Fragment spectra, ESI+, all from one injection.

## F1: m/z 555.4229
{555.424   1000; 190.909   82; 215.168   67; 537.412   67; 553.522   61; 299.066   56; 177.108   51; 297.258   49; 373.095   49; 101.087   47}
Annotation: Composition C30H60NaO7+; not identified further. A better scan would help confirm this. Elutes at 522 s.

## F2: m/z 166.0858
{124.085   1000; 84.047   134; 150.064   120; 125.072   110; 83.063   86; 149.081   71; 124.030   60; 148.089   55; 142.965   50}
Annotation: Tentative composition C9H12NO2+. A better scan would help confirm this. Some main peaks are unassigned, so the spectrum may be mixed. Elutes at 508 s.

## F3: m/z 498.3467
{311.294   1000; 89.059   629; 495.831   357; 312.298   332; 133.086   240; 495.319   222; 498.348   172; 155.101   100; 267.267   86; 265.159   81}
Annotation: Low-mass fragments fit 133.086 C6H13O3+, 89.059 C4H9O2+. Elutes at 475 s.

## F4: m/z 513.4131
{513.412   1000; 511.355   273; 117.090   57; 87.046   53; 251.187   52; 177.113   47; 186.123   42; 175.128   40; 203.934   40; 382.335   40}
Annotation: Tentative composition C28H58NaO6+. Another ion of the same compound would help confirm this. Elutes at 512 s.

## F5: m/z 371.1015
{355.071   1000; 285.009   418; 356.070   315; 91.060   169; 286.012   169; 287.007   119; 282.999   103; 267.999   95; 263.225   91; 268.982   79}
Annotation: Reads as siloxane background ion. Elutes at 489 s.

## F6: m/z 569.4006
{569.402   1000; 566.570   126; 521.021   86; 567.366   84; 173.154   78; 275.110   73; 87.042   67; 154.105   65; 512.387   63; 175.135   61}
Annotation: Tentative composition C30H58NaO8+. A better scan would help confirm this. Elutes at 512 s.

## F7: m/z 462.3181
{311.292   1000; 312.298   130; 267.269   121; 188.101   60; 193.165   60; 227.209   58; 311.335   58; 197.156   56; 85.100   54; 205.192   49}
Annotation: Tentative composition C27H44NO5+. A better scan would help confirm this. Elutes at 478 s.
Fragment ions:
- 311.292 = C20H39O2+
- 267.269 = C18H35O+
- 85.100 = C6H13+
Possible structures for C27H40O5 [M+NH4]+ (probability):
- Nummularogenin, CC1CCC2(OC1)OC1CC3C4CCC5CC(O)C(=O)CC5(C)C4CC(=O)C3(C)C1C2C, p=0.10
- CC1CCC2(OC1)OC1CC3C4CCC5CC(O)CCC5(C)C4C(=O)C(=O)C3(C)C1C2C, p=0.07
- CC1COC2(OC3CC4C5CCC6CC(O)CCC6(C)C5CC(=O)C4(C)C3C2C)C(=O)C1, p=0.06
- Kammogenin, CC1CCC2(OC1)OC1CC3C4CC=C5CC(O)C(O)CC5(C)C4CC(=O)C3(C)C1C2C, p=0.05
- CC1CCC2(OC1)OC1CC3C4CCC5=CC(O)C(O)CC5(C)C4CC(=O)C3(C)C1C2C, p=0.03
- none of these, p=0.69

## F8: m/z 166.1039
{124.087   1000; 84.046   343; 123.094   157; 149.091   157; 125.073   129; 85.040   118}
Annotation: Unassigned. Elutes at 526 s.

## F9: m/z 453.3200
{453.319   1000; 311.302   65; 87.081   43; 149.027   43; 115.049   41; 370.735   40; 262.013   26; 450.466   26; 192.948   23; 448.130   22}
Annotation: Tentative composition C26H45O6+. A better scan would help confirm this. Elutes at 484 s.

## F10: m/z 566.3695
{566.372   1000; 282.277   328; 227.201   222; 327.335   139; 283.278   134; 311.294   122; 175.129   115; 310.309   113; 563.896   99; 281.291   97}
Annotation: Not annotated. Elutes at 519 s.

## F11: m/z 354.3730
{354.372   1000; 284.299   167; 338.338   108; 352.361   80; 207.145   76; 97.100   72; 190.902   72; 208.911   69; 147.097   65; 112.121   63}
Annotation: Composition C23H48NO+; not identified further. A better scan would help confirm this. Elutes at 523 s.

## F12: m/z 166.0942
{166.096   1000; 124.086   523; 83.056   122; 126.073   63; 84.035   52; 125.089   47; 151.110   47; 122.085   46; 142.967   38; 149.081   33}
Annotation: Tentative composition C6H13N3NaO+. A better scan would help confirm this. Elutes at 522 s.
Fragment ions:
- 166.096 = C6H13N3NaO+ (precursor)
- 124.086 = C6H10N3+

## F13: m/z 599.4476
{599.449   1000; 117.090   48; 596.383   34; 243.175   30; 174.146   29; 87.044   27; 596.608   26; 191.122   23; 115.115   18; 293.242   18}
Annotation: Tentative composition C34H63O8+. A better scan would help confirm this. Elutes at 520 s.

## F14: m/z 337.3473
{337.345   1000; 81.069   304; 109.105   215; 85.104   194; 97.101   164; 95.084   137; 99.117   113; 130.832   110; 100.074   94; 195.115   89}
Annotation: Composition C23H45O+; not identified further. A better scan would help confirm this. Elutes at 521 s.

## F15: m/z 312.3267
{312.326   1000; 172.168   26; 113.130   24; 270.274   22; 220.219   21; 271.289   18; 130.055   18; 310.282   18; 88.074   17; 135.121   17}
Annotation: Tentative composition C20H42NO+. A better scan would help confirm this. Elutes at 485 s.

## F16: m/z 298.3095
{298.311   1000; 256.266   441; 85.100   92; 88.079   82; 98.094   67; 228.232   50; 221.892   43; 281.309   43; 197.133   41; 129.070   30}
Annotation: Ion C19H40NO+, likely [M+H]+ of C19H39NO; structure open. Elutes at 478 s.

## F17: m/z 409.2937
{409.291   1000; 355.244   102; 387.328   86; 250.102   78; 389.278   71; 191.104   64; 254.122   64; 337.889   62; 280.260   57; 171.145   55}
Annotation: Tentative composition C24H41O5+. A better scan would help confirm this. Elutes at 483 s.

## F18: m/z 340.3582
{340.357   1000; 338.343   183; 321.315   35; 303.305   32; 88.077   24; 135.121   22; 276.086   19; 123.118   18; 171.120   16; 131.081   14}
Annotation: Tentative composition C22H46NO+. A better scan would help confirm this. Elutes at 519 s.

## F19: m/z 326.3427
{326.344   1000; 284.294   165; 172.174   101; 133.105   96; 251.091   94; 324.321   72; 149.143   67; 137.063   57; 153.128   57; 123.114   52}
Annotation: Mass differences fit C3H6 to 284.294. Elutes at 508 s.

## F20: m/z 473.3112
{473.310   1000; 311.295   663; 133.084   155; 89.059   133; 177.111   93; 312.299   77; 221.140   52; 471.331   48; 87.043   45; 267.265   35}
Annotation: Tentative composition C25H45O8+. A better scan would help confirm this. Elutes at 478 s.
Fragment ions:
- 473.310 = C25H45O8+ (precursor)
- 311.295 = C20H39O2+
- 177.111 = C8H17O4+
- 89.059 = C4H9O2+

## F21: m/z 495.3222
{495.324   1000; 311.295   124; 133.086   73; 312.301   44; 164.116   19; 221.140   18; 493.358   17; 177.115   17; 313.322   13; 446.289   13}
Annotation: Low-mass fragments fit 133.086 C6H13O3+. Tentative formulas, best first: C30H43N2O4+ (51% of fragment height). Elutes at 477 s.

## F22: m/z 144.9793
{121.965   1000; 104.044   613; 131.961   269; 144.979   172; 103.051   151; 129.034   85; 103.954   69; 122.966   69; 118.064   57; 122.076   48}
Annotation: Reads as inorganic or metal-containing ion. A better scan would help confirm this. Elutes at 533 s.

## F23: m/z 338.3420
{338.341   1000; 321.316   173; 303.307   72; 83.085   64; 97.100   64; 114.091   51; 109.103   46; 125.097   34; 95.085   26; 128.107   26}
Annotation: A weak lead: FA 22:1 amide, C22H43NO, [M+H]+. Elutes at 504 s.
Fragment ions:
- 338.341 = C22H44NO+ (precursor)
- 321.316 = C22H41O+
- 128.107 = C7H14NO+
- 125.097 = C8H13O+
- 114.091 = C6H12NO+
- 97.100 = C7H13+
- 95.085 = C7H11+
- 83.085 = C6H11+

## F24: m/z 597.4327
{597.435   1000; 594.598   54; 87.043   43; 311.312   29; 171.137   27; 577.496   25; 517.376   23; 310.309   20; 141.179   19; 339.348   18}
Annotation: Tentative composition C32H62NaO8+. Another ion of the same compound would help confirm this. Elutes at 522 s.

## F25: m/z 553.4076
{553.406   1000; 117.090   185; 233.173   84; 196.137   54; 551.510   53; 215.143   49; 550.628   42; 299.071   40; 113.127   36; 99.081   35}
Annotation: Tentative composition C30H58NaO7+. Another ion of the same compound would help confirm this. Elutes at 527 s.

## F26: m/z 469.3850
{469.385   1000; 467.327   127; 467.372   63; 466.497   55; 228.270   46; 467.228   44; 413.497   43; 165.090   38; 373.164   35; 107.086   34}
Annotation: Tentative composition C26H54NaO5+. Another ion of the same compound would help confirm this. Elutes at 513 s.

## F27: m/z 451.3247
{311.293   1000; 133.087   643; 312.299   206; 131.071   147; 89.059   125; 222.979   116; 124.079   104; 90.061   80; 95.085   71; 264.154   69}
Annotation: Low-mass fragments fit 131.071 C6H11O3+, 95.085 C7H11+, 89.059 C4H9O2+. Elutes at 478 s.

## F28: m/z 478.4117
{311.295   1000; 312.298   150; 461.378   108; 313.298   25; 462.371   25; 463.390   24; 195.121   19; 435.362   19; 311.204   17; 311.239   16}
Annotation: Composition C26H56NO6+; not identified further. Some main peaks are unassigned, so the spectrum may be mixed. Elutes at 491 s.

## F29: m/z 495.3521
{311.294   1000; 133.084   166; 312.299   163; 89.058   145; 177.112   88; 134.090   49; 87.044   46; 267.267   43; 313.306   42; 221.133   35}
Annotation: Tentative composition C24H52N2O6P+. A better scan would help confirm this. Elutes at 475 s.
Fragment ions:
- 311.294 = C20H39O2+
- 267.267 = C18H35O+
- 87.044 = C4H7O2+

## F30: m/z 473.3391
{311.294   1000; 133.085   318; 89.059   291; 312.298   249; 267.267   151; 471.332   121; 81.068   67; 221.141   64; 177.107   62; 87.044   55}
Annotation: Tentative composition C28H45N2O4+. A better scan would help confirm this. Elutes at 477 s.
Fragment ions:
- 311.294 = C20H39O2+
- 267.267 = C18H35O+
- 87.044 = C4H7O2+

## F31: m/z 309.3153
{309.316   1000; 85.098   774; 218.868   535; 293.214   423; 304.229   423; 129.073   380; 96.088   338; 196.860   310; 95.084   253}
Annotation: Tentative composition C21H41O+. A better scan would help confirm this. Some main peaks are unassigned, so the spectrum may be mixed. Elutes at 489 s.

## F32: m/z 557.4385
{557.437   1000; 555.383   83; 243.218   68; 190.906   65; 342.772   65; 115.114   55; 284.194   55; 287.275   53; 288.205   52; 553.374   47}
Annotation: Tentative composition C30H62NaO7+. Another ion of the same compound would help confirm this. Elutes at 511 s.

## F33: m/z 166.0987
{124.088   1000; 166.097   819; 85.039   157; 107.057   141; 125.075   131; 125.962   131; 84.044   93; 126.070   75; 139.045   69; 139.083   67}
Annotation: Mass differences fit C2H2O to 124.088. Low-mass fragments fit 85.039 C3H5N2O+, 84.044 C4H6NO+. Elutes at 505 s.

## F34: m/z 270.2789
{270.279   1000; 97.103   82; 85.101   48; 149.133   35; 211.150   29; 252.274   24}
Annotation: Tentative composition C17H36NO+. A better scan would help confirm this. Elutes at 494 s.

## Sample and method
Organism or sample type: Homo sapiens
MS platform: maXis
Preparation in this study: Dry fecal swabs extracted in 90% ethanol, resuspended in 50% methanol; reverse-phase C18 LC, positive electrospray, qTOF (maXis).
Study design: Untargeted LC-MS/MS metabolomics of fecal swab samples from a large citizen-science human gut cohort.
Material: feces
Extract: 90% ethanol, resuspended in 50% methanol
Clinical group: unhealthy (not otherwise specified)
Project: AmericanGut3K dataset
Keywords: Fecal
